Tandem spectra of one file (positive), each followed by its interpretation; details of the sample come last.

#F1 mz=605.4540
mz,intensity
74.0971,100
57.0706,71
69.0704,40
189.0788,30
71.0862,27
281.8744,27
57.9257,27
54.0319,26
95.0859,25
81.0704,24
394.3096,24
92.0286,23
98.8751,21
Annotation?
By mass alone: 95.0859 C7H11+, 81.0704 C6H9+, 74.0971 C4H12N+, 71.0862 C5H11+, 69.0704 C5H9+. Observed at 1297 s.

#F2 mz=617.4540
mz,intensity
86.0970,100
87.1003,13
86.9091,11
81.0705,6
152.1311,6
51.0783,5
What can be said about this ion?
By mass alone: 86.0970 C5H12N+, 81.0705 C6H9+. Possible markers: 86.0970 (leucine or isoleucine immonium). Observed at 1297 s.

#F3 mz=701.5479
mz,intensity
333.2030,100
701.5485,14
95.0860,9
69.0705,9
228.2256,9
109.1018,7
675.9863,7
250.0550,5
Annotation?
By mass alone: 109.1018 C8H13+, 95.0860 C7H11+, 69.0705 C5H9+. Observed at 1298 s.

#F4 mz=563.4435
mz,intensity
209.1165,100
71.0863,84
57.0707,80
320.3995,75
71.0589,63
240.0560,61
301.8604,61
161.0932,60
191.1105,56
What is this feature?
Best ion formula, uncertain: C36H60NaO3+. This scan alone may not settle the call. Observed at 1301 s.

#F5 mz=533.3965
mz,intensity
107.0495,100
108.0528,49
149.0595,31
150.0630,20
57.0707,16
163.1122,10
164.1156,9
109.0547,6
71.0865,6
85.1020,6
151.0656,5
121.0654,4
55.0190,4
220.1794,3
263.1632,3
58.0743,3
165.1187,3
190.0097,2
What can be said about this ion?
By mass alone: 163.1122 C11H15O+, 107.0495 C7H7O+, 85.1020 C6H13+. Observed at 1306 s.

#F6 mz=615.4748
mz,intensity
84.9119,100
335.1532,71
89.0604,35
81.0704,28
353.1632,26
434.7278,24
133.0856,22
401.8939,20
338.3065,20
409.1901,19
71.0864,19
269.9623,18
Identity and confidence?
By mass alone: 89.0604 C4H9O2+, 81.0704 C6H9+. Possible markers: 89.0604 (polyethylene glycol unit). Observed at 1307 s.

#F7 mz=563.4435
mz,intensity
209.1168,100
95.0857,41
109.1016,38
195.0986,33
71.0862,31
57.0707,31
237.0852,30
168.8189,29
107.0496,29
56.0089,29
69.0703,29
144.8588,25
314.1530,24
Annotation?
By mass alone: 109.1016 C8H13+, 107.0496 C7H7O+, 95.0857 C7H11+, 71.0862 C5H11+, 69.0703 C5H9+. Observed at 1310 s.

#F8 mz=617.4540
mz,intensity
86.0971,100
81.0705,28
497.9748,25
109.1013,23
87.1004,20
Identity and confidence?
By mass alone: 109.1013 C8H13+, 86.0971 C5H12N+, 81.0705 C6H9+. Possible markers: 86.0971 (leucine or isoleucine immonium). Observed at 1316 s.

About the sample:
Organism or sample type: Homo sapiens
Acquired on: Q Exactive Plus
Run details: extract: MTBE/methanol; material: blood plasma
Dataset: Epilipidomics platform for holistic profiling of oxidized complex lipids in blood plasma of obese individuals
